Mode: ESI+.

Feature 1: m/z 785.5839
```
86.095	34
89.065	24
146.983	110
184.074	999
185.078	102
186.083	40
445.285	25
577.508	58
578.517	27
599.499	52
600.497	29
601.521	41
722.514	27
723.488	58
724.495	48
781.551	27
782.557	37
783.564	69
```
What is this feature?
Tentative composition C43H82N2O8P+. Another ion of the same compound would help confirm this. RT = 6.8 min.
Peak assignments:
  146.983 C4H4O4P+
  184.074 C5H15NO4P+

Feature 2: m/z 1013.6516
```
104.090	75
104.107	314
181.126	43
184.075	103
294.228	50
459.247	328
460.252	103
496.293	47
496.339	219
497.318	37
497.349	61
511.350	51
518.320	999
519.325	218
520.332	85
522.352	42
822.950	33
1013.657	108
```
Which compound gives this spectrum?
Tentative composition C48H100N2NaO14P2+. RT = 3.6 min.
Peak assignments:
  104.107 C5H14NO+
  294.228 C14H32NO5+
  1013.657 C48H100N2NaO14P2+ (precursor)

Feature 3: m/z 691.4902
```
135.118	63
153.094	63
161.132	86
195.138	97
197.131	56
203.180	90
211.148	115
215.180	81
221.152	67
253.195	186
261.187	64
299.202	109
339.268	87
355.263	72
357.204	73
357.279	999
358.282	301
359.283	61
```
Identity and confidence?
Formula candidates: C39H67N2O8+ (93% of fragment height). By mass alone: 161.132 C12H17+, 135.118 C10H15+. RT = 3.4 min

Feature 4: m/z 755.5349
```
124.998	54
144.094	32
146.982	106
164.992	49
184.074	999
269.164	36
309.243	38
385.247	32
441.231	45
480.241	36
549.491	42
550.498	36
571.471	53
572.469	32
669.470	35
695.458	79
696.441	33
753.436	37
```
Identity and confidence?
Tentative composition C41H76N2O8P+. RT = 5.3 min.
Peak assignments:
  124.998 C4HN2O3+
  184.074 C5H15NO4P+

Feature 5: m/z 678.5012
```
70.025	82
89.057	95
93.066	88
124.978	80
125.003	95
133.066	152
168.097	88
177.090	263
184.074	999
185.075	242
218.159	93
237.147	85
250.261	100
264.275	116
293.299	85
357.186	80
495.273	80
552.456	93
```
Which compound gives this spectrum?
Tentatively the lipid PC 28:0 (C36H72NO8P, [M+H]+). A better scan would help confirm this. RT = 6.5 min.
Peak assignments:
  133.066 C9H9O+
  184.074 C5H15NO4P+
  552.456 C33H63NO3P+ (loss of C3H10O5)

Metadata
Source: Mus musculus
Mass spectrometer: impact
Sample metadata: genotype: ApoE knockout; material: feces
Study: ApoE-Knockout Mice Hypoxia Antibiotics
